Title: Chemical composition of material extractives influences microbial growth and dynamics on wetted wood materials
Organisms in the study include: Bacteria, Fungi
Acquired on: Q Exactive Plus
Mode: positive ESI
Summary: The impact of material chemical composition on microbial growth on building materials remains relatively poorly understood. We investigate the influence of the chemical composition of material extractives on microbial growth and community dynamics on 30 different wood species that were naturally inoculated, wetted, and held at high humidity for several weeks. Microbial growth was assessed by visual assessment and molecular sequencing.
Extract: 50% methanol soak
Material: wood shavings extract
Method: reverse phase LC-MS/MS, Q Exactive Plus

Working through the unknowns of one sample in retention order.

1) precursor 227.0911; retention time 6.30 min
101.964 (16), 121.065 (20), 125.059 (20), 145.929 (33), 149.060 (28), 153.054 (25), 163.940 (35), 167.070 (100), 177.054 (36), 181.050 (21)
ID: C11H15O5+; most likely C11H14O5 as [M+H]+. No structure assigned.
Assigned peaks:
181.050: C9H9O4+ (loss of C2H6O)
177.054: C10H9O3+ (loss of CH6O2)
167.070: C9H11O3+ (loss of C2H4O2)
153.054: C8H9O3+ (loss of C3H6O2)
149.060: C9H9O2+ (loss of C2H6O3)
125.059: C7H9O2+
121.065: C8H9O+

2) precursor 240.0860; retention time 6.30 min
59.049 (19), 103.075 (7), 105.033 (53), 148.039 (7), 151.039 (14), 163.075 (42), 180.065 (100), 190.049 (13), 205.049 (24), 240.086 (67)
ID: Tentative composition C11H14NO5+.
Assigned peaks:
240.086: precursor
205.049: C11H9O4+ (loss of H2O + NH3)
190.049: C10H8NO3+ (loss of CH6O2)
180.065: C9H10NO3+ (loss of C2H4O2)
163.075: C10H11O2+ (loss of CH3NO3)
151.039: C8H7O3+ (loss of C3H7NO2)
148.039: C8H6NO2+ (loss of C3H8O3)
105.033: C7H5O+
103.075: C5H11O2+
59.049: C3H7O+

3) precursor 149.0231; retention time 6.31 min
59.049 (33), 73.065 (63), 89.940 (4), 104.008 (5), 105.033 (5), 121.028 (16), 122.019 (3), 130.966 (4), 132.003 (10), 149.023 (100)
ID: Tentative composition C8H5O3+. A better scan would help confirm this.

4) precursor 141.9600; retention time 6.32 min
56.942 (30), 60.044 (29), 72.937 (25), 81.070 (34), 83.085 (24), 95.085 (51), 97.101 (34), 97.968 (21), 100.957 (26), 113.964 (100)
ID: No confident formula. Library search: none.

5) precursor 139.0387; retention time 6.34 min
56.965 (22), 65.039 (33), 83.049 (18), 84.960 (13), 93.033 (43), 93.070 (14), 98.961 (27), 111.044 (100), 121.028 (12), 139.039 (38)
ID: Tentatively 3,4-Dihydroxybenzaldehyde, O=Cc1ccc(O)c(O)c1 (C7H6O3, [M+H]+).
Chance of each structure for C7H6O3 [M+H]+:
0.60 3,4-Dihydroxybenzaldehyde, O=Cc1ccc(O)c(O)c1
0.06 2,3-Dihydroxybenzaldehyde, O=Cc1cccc(O)c1O
0.04 2,5-Dihydroxybenzaldehyde, O=Cc1cc(O)ccc1O
0.30 something else
Assigned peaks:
139.039: precursor
121.028: C7H5O2+ (loss of H2O)
111.044: C6H7O2+ (loss of CO)
93.033: C6H5O+ (loss of CH2O2)
83.049: C5H7O+ (loss of C2O2)
65.039: C5H5+ (loss of C2H2O3)

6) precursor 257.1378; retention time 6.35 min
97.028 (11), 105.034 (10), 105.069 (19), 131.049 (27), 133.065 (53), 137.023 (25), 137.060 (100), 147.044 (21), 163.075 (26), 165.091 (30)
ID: Tentatively 2-[4-(3-Hydroxypropyl)-2-methoxyphenoxy]-1,3-propanediol, COc1cc(CCCO)ccc1OC(CO)CO (C13H20O5, [M+H]+).
Chance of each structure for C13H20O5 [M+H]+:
0.61 2-[4-(3-Hydroxypropyl)-2-methoxyphenoxy]-1,3-propanediol, COc1cc(CCCO)ccc1OC(CO)CO
0.39 something else
Assigned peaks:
165.091: C10H13O2+ (loss of C3H8O3)
163.075: C10H11O2+ (loss of C3H10O3)
137.060: C8H9O2+
137.023: C7H5O3+
133.065: C9H9O+
131.049: C9H7O+
105.069: C8H9+
105.034: C7H5O+
97.028: C5H5O2+

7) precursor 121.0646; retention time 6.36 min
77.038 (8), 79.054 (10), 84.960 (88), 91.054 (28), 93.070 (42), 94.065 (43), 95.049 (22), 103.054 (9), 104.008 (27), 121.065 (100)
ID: Composition C8H9O+; not identified further. A better scan would help confirm this.

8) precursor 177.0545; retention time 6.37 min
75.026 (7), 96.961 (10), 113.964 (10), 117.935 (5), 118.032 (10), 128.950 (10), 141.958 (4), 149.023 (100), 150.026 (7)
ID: Tentative composition C10H9O3+. May be an in-source fragment.
Assigned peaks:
149.023: C8H5O3+ (loss of C2H4)

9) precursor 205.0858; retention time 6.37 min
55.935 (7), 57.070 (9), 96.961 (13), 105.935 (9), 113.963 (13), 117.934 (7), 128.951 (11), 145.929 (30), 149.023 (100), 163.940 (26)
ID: Tentative composition C12H13O3+. Likely class: Benzene and substituted derivatives. May be an in-source fragment.
Assigned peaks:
149.023: C8H5O3+ (loss of C4H8)
57.070: C4H9+

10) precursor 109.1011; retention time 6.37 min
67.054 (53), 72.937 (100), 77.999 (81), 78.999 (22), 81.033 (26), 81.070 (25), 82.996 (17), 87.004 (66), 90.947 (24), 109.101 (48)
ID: Tentative composition C8H13+. May be an in-source fragment. Some main peaks are unassigned, so the spectrum may be mixed.

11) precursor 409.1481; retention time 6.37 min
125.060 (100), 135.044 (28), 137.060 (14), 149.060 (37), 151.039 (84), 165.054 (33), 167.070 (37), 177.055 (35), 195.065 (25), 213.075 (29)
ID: C20H25O9+; most likely C20H24O9 as [M+H]+. No structure assigned.
Chance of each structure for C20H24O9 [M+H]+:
0.08 COc1cc(C(=O)C(CO)Oc2ccc(C(O)C(O)CO)cc2OC)ccc1O (in silico)
0.03 COc1cc(C(O)C(CO)Oc2c(OC)cc(C(=O)CO)cc2OC)ccc1O
0.89 something else
Assigned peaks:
213.075: C10H13O5+
195.065: C10H11O4+
177.055: C10H9O3+
167.070: C9H11O3+
165.054: C9H9O3+
151.039: C8H7O3+
149.060: C9H9O2+
137.060: C8H9O2+
135.044: C8H7O2+
125.060: C7H9O2+

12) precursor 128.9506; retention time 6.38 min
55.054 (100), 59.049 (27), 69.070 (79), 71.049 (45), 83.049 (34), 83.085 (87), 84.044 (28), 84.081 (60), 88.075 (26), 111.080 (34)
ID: No confident formula. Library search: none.

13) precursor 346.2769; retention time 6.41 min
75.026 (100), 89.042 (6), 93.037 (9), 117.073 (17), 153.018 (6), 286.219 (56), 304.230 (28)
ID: Losses from the precursor: C3H6 to 304.230. Ranked ion formulas (unconfirmed): C19H40NO2S+ 0.34. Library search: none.

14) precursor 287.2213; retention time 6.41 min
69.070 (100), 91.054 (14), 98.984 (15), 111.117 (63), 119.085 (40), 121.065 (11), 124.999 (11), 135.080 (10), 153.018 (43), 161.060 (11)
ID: Likely 2,2,4-Trimethyl-1,3-pentadienol diisobutyrate, CC(C)C(=O)OCC(C)(C)C(OC(=O)C(C)C)C(C)C or a close isomer (C16H30O4, [M+H]+). Likely class: Carboxylic acids and derivatives.
Chance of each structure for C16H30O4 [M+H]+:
0.45 2,2,4-Trimethyl-1,3-pentadienol diisobutyrate, CC(C)C(=O)OCC(C)(C)C(OC(=O)C(C)C)C(C)C
0.55 something else
Assigned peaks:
135.080: C9H11O+
121.065: C8H9O+
119.085: C9H11+
111.117: C8H15+
91.054: C7H7+
69.070: C5H9+

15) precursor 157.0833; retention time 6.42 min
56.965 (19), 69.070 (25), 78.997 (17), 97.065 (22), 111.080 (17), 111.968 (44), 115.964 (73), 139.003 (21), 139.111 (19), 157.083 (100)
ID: Tentative composition C6H14NaO3+. Another ion of the same compound would help confirm this. Some main peaks are unassigned, so the spectrum may be mixed.

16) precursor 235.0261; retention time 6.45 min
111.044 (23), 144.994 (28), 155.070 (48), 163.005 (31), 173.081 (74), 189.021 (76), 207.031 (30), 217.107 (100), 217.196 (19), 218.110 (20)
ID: Losses from the precursor: CO to 207.031, CH2O2 to 189.021, SO3 to 155.070. Low-mass fragments fit 155.070 C8H11O3+, 111.044 C6H7O2+. No confident formula. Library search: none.

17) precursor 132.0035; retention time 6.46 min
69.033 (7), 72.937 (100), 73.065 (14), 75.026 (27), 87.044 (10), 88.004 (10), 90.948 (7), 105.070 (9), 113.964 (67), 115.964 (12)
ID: No confident formula. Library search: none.

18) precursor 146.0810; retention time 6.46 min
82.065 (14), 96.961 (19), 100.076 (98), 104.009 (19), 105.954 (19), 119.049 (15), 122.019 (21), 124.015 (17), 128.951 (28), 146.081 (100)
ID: C6H12NO3+; most likely C6H11NO3 as [M+H]+. No structure assigned.

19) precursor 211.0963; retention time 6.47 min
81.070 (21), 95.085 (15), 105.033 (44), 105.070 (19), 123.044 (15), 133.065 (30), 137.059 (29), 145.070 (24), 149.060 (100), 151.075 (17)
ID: C11H15O4+; most likely C11H14O4 as [M+H]+. No structure assigned.
Chance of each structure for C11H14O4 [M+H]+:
0.15 Sinapyl alcohol, COc1cc(C=CCO)cc(OC)c1O
0.05 COC(=O)C1=COCC2C(CO)=CCC12
0.04 CC=C1COC(OC)C2=C1CCOC2=O
0.04 2-(2-Hydroxyethoxy)ethyl benzoate, O=C(OCCOCCO)c1ccccc1
0.72 something else
Assigned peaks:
151.075: C9H11O2+ (loss of C2H4O2)
149.060: C9H9O2+ (loss of C2H6O2)
137.059: C8H9O2+ (loss of C3H6O2)
133.065: C9H9O+ (loss of C2H6O3)
123.044: C7H7O2+ (loss of C4H8O2)
105.070: C8H9+
105.033: C7H5O+
95.085: C7H11+
81.070: C6H9+

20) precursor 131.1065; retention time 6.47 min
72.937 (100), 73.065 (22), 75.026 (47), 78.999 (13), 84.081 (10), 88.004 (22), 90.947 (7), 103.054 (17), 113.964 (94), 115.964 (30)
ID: C7H15O2+; most likely C7H14O2 as [M+H]+. No structure assigned. Some main peaks are unassigned, so the spectrum may be mixed.

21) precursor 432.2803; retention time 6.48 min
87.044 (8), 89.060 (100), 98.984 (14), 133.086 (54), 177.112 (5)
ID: Likely Nonaethylene glycol, OCCOCCOCCOCCOCCOCCOCCOCCOCCO (C18H38O10, [M+NH4]+). Likely class: Organooxygen compounds.
Chance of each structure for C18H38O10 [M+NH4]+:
0.75 Nonaethylene glycol, OCCOCCOCCOCCOCCOCCOCCOCCOCCO
0.25 something else
Assigned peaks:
177.112: C8H17O4+
133.086: C6H13O3+
89.060: C4H9O2+
87.044: C4H7O2+

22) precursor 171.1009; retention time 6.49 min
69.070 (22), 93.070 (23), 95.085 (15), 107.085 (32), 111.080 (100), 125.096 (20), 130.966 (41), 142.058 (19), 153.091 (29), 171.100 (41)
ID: C9H15O3+; most likely C9H14O3 as [M+H]+. No structure assigned.
Assigned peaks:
171.100: precursor
153.091: C9H13O2+ (loss of H2O)
125.096: C8H13O+ (loss of CH2O2)
111.080: C7H11O+ (loss of C2H4O2)
107.085: C8H11+ (loss of CH2O2 + H2O)
95.085: C7H11+ (loss of C2H4O3)
93.070: C7H9+ (loss of C2H6O3)
69.070: C5H9+

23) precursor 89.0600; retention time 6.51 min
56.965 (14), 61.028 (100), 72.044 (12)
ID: [M+H]+ of C4H8O2; a weak lead is Ethyl acetate, CCOC(C)=O or something close to it.
Chance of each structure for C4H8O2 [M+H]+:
0.42 Ethyl acetate, CCOC(C)=O
0.58 something else
Assigned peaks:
61.028: C2H5O2+ (loss of C2H4)

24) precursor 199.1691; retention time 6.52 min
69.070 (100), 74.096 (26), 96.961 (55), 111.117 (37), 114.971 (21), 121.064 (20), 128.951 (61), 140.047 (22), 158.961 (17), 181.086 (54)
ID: C12H23O2+; most likely C12H22O2 as [M+H]+. No structure assigned. Some main peaks are unassigned, so the spectrum may be mixed.

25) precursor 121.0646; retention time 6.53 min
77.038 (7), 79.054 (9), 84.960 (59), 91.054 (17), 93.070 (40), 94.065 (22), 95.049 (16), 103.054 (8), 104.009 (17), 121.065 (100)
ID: Composition C8H9O+; not identified further. A better scan would help confirm this.

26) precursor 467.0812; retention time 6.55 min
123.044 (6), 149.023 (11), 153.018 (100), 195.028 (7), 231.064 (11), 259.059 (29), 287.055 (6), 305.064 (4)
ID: C20H19O13+; most likely C20H18O13 as [M+H]+. No structure assigned.
Assigned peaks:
287.055: C15H11O6+
259.059: C14H11O5+
231.064: C13H11O4+
195.028: C9H7O5+
153.018: C7H5O4+
149.023: C8H5O3+
123.044: C7H7O2+

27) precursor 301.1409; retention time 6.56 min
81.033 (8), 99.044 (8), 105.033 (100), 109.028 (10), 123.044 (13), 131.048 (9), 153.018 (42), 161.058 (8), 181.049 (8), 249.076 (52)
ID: C16H22NaO4+; most likely C16H22O4 as [M+Na]+. No structure assigned.
Chance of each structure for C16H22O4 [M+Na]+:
0.08 Dibutyl phthalate, CCCCOC(=O)c1ccccc1C(=O)OCCCC
0.04 1,6-bis(2-oxocyclopentyl)hexane-1,6-dione, O=C(CCCCC(=O)C1CCCC1=O)C1CCCC1=O
0.88 something else
Assigned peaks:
181.049: C9H9O4+
153.018: C7H5O4+
131.048: C9H7O+
123.044: C7H7O2+
109.028: C6H5O2+
105.033: C7H5O+
99.044: C5H7O2+
81.033: C5H5O+

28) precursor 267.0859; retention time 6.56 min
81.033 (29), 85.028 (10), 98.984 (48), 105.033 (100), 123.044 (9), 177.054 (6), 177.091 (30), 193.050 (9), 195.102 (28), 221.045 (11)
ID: Tentative composition C13H15O6+. Another ion of the same compound would help confirm this.
Assigned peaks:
195.102: C11H15O3+ (loss of C2O3)
193.050: C10H9O4+ (loss of C3H6O2)
177.091: C11H13O2+ (loss of C2H2O4)
177.054: C10H9O3+ (loss of C3H6O3)
123.044: C7H7O2+
105.033: C7H5O+
85.028: C4H5O2+
81.033: C5H5O+

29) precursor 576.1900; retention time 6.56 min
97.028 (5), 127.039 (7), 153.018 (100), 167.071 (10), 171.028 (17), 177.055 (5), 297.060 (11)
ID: C24H34NO15+; most likely C24H30O15 as [M+NH4]+. No structure assigned.
Chance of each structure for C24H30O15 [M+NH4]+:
0.09 COc1cc(C(O)C(CO)OC2OC(COC(=O)c3cc(O)c(O)c(O)c3)C(O)C(O)C2O)cc(OC)c1O (in silico)
0.03 COc1cc(C(O)C(O)CO)cc(OC)c1OC1OC(COC(=O)c2cc(O)c(O)c(O)c2)C(O)C(O)C1O (in silico)
0.88 something else
Assigned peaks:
297.060: C13H13O8+
177.055: C10H9O3+
171.028: C7H7O5+
167.071: C9H11O3+
153.018: C7H5O4+
127.039: C6H7O3+
97.028: C5H5O2+

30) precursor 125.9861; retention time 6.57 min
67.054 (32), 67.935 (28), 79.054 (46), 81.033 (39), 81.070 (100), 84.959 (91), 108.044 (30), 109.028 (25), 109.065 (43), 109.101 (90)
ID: No confident formula. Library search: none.

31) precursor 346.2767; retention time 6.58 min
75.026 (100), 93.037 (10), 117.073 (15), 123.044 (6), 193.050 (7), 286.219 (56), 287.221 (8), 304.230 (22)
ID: Losses from the precursor: C3H6 to 304.230. Ranked ion formulas (unconfirmed): C19H40NO2S+ 0.80. Top candidate: [M+H]+ of C19H39NO2S. Assuming C19H40NO2S+: fragment formulas: 304.230 C16H34NO2S+, 286.219 C16H32NOS+, 117.073 C6H13S+, 93.037 C3H9OS+, 75.026 C3H7S+. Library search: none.

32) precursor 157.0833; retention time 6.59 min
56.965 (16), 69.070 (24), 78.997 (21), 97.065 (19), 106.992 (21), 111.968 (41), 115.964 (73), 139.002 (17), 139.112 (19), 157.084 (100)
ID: Composition C6H14NaO3+; not identified further. Another ion of the same compound would help confirm this. Some main peaks are unassigned, so the spectrum may be mixed.

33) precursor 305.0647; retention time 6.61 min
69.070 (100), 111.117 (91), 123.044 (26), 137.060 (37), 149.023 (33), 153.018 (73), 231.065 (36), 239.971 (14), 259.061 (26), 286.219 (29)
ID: Losses from the precursor: C2H2O3 to 231.065. Low-mass fragments fit 123.044 C7H7O2+, 69.070 C5H9+. No confident formula. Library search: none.

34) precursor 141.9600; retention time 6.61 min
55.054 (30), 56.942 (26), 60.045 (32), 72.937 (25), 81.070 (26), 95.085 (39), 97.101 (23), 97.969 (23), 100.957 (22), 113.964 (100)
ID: No confident formula. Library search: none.
